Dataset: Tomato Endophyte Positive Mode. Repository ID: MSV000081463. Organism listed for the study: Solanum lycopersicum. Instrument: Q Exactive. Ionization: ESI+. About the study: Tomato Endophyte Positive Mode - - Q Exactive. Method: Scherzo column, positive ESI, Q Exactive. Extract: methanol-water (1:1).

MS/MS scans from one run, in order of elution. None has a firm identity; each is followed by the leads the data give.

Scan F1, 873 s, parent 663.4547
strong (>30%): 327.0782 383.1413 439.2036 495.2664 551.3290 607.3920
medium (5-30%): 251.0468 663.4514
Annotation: Mass differences fit C4H8 to 607.3920. Tentative formulas, best first: C42H64O4P+, score 0.61. The first would be C42H63O4P as [M+H]+.

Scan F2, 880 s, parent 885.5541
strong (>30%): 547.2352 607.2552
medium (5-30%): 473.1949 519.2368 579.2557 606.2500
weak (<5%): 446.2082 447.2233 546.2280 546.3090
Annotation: [M+H]+ of C55H72N4O6; a weak lead is Pheophytin-b, C=Cc1c(C)c2cc3nc(c4c5[nH]c(cc6nc(cc1[nH]2)C(C=O)=C6CC)c(C)c5C(=O)C4C(=O)OC)C(CCC(=O)OCC=C(C)CCCC(C)CCCC(C)CCCC(C)C)C3C or something close to it. Class: Tetrapyrroles and derivatives. Estimated probability 0.66.
Chance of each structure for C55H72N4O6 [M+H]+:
- Pheophytin-b, C=Cc1c(C)c2cc3nc(c4c5[nH]c(cc6nc(cc1[nH]2)C(C=O)=C6CC)c(C)c5C(=O)C4C(=O)OC)C(CCC(=O)OCC=C(C)CCCC(C)CCCC(C)CCCC(C)C)C3C (0.66)
- not listed (0.34)

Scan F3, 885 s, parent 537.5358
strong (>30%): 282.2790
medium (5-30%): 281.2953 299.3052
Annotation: [M+H]+ of C34H68N2O2; probably N-[2-(hexadecanoylamino)ethyl]hexadecanamide, CCCCCCCCCCCCCCCC(=O)NCCNC(=O)CCCCCCCCCCCCCCC or a near isomer. Estimated probability 0.73.
Chance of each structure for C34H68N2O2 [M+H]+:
- N-[2-(hexadecanoylamino)ethyl]hexadecanamide, CCCCCCCCCCCCCCCC(=O)NCCNC(=O)CCCCCCCCCCCCCCC (0.73)
- 2-hexyl-N-[2-(2-hexyldecanoylamino)ethyl]decanamide, CCCCCCCCC(CCCCCC)C(=O)NCCNC(=O)C(CCCCCC)CCCCCCCC (0.04)
- not listed (0.23)

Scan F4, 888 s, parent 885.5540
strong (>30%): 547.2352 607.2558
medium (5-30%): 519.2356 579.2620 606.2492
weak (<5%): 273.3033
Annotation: [M+H]+ of C55H72N4O6; a weak lead is Pheophytin-b, C=Cc1c(C)c2cc3nc(c4c5[nH]c(cc6nc(cc1[nH]2)C(C=O)=C6CC)c(C)c5C(=O)C4C(=O)OC)C(CCC(=O)OCC=C(C)CCCC(C)CCCC(C)CCCC(C)C)C3C or something close to it. Class: Tetrapyrroles and derivatives. Estimated probability 0.66.
Chance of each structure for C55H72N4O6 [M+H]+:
- Pheophytin-b, C=Cc1c(C)c2cc3nc(c4c5[nH]c(cc6nc(cc1[nH]2)C(C=O)=C6CC)c(C)c5C(=O)C4C(=O)OC)C(CCC(=O)OCC=C(C)CCCC(C)CCCC(C)CCCC(C)C)C3C (0.66)
- not listed (0.34)

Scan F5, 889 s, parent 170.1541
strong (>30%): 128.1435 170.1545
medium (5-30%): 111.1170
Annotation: Mass differences fit C2H2O to 128.1435. Ion C10H20NO+, likely [M+H]+ of C10H19NO; structure open. Estimated probability 0.84.
Chance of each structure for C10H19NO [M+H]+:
- N-oct-7-enylacetamide, C=CCCCCCCNC(C)=O (0.12)
- not listed (0.88)

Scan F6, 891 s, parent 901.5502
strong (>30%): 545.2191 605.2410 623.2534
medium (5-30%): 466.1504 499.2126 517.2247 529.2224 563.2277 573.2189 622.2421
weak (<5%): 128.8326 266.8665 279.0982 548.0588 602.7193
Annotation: Ion C55H73N4O7+, likely [M+H]+ of C55H72N4O7; structure open. Estimated probability 0.84.
Chance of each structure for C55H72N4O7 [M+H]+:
- C=Cc1c(C)c2cc3nc(c4c5[nH]c(cc6nc(cc1[nH]2)C(C=O)=C6CC)c(C)c5C(=O)C4(O)C(=O)OC)C(CCC(=O)OCC=C(C)CCCC(C)CCCC(C)CCCC(C)C)C3C (0.30)
- C=Cc1c(C)c2cc3nc(c4c5[nH]c(cc6nc(cc1[nH]2)C(C=O)=C6CC)c(C)c5C(=O)C4C(=O)OC)C(CCC(=O)OCC=C(C)CCCC(C)CCCC(C)CCCC(C)C)C3(C)O (in silico) (0.03)
- not listed (0.67)

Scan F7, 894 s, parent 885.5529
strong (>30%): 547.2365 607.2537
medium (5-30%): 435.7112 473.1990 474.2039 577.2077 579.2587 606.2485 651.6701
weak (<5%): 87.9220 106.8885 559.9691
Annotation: [M+H]+ of C55H72N4O6; a weak lead is Pheophytin-b, C=Cc1c(C)c2cc3nc(c4c5[nH]c(cc6nc(cc1[nH]2)C(C=O)=C6CC)c(C)c5C(=O)C4C(=O)OC)C(CCC(=O)OCC=C(C)CCCC(C)CCCC(C)CCCC(C)C)C3C or something close to it. Class: Tetrapyrroles and derivatives. Estimated probability 0.65.
Chance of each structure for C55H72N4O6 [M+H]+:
- Pheophytin-b, C=Cc1c(C)c2cc3nc(c4c5[nH]c(cc6nc(cc1[nH]2)C(C=O)=C6CC)c(C)c5C(=O)C4C(=O)OC)C(CCC(=O)OCC=C(C)CCCC(C)CCCC(C)CCCC(C)C)C3C (0.65)
- not listed (0.35)

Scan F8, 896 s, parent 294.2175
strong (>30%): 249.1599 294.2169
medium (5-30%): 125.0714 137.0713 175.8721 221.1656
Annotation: Mass differences fit C2H7N to 249.1599. By mass alone: 137.0713 C7H9N2O+, 125.0714 C6H9N2O+. Tentative formulas, best first: C16H28N3O2+, score 0.71.

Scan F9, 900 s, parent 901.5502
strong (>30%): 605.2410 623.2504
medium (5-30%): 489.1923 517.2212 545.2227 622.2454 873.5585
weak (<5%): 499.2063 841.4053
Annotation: Tentative composition C55H73N4O7+. Estimated probability 0.64.
Chance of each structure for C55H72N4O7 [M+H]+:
- C=Cc1c(C)c2cc3nc(c4c5[nH]c(cc6nc(cc1[nH]2)C(C=O)=C6CC)c(C)c5C(=O)C4(O)C(=O)OC)C(CCC(=O)OCC=C(C)CCCC(C)CCCC(C)CCCC(C)C)C3C (0.43)
- not listed (0.57)

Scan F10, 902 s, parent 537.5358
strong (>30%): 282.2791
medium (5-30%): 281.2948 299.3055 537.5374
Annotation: [M+H]+ of C34H68N2O2; probably N-[2-(hexadecanoylamino)ethyl]hexadecanamide, CCCCCCCCCCCCCCCC(=O)NCCNC(=O)CCCCCCCCCCCCCCC or a near isomer. Class: Fatty Acyls. Estimated probability 0.73.
Chance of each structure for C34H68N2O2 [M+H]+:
- N-[2-(hexadecanoylamino)ethyl]hexadecanamide, CCCCCCCCCCCCCCCC(=O)NCCNC(=O)CCCCCCCCCCCCCCC (0.73)
- 2-hexyl-N-[2-(2-hexyldecanoylamino)ethyl]decanamide, CCCCCCCCC(CCCCCC)C(=O)NCCNC(=O)C(CCCCCC)CCCCCCCC (0.04)
- not listed (0.23)

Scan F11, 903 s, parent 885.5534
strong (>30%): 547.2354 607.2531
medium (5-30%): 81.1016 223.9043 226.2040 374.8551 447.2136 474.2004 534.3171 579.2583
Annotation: [M+H]+ of C55H72N4O6; a weak lead is Pheophytin-b, C=Cc1c(C)c2cc3nc(c4c5[nH]c(cc6nc(cc1[nH]2)C(C=O)=C6CC)c(C)c5C(=O)C4C(=O)OC)C(CCC(=O)OCC=C(C)CCCC(C)CCCC(C)CCCC(C)C)C3C or something close to it. Class: Tetrapyrroles and derivatives. Estimated probability 0.63.
Chance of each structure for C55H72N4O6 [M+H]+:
- Pheophytin-b, C=Cc1c(C)c2cc3nc(c4c5[nH]c(cc6nc(cc1[nH]2)C(C=O)=C6CC)c(C)c5C(=O)C4C(=O)OC)C(CCC(=O)OCC=C(C)CCCC(C)CCCC(C)CCCC(C)C)C3C (0.63)
- not listed (0.37)

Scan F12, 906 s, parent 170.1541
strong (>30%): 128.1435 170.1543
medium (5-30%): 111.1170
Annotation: Mass differences fit C2H2O to 128.1435. Ion C10H20NO+, likely [M+H]+ of C10H19NO; structure open. Estimated probability 0.88.

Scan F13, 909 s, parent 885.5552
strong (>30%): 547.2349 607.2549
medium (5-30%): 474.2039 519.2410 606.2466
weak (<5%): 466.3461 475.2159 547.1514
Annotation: [M+H]+ of C55H72N4O6; a weak lead is Pheophytin-b, C=Cc1c(C)c2cc3nc(c4c5[nH]c(cc6nc(cc1[nH]2)C(C=O)=C6CC)c(C)c5C(=O)C4C(=O)OC)C(CCC(=O)OCC=C(C)CCCC(C)CCCC(C)CCCC(C)C)C3C or something close to it. Class: Tetrapyrroles and derivatives. Estimated probability 0.65.
Chance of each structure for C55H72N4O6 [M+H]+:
- Pheophytin-b, C=Cc1c(C)c2cc3nc(c4c5[nH]c(cc6nc(cc1[nH]2)C(C=O)=C6CC)c(C)c5C(=O)C4C(=O)OC)C(CCC(=O)OCC=C(C)CCCC(C)CCCC(C)CCCC(C)C)C3C (0.65)
- not listed (0.35)

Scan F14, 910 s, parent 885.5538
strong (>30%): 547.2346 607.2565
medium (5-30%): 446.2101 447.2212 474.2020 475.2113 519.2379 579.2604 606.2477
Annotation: [M+H]+ of C55H72N4O6; a weak lead is Pheophytin-b, C=Cc1c(C)c2cc3nc(c4c5[nH]c(cc6nc(cc1[nH]2)C(C=O)=C6CC)c(C)c5C(=O)C4C(=O)OC)C(CCC(=O)OCC=C(C)CCCC(C)CCCC(C)CCCC(C)C)C3C or something close to it. Estimated probability 0.64.
Chance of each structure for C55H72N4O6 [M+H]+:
- Pheophytin-b, C=Cc1c(C)c2cc3nc(c4c5[nH]c(cc6nc(cc1[nH]2)C(C=O)=C6CC)c(C)c5C(=O)C4C(=O)OC)C(CCC(=O)OCC=C(C)CCCC(C)CCCC(C)CCCC(C)C)C3C (0.64)
- not listed (0.36)

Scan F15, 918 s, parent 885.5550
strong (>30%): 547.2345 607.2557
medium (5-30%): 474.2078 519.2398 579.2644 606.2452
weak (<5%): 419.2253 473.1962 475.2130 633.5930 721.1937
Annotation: [M+H]+ of C55H72N4O6; a weak lead is Pheophytin-b, C=Cc1c(C)c2cc3nc(c4c5[nH]c(cc6nc(cc1[nH]2)C(C=O)=C6CC)c(C)c5C(=O)C4C(=O)OC)C(CCC(=O)OCC=C(C)CCCC(C)CCCC(C)CCCC(C)C)C3C or something close to it. Class: Tetrapyrroles and derivatives. Estimated probability 0.65.
Chance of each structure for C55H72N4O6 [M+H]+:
- Pheophytin-b, C=Cc1c(C)c2cc3nc(c4c5[nH]c(cc6nc(cc1[nH]2)C(C=O)=C6CC)c(C)c5C(=O)C4C(=O)OC)C(CCC(=O)OCC=C(C)CCCC(C)CCCC(C)CCCC(C)C)C3C (0.65)
- not listed (0.35)
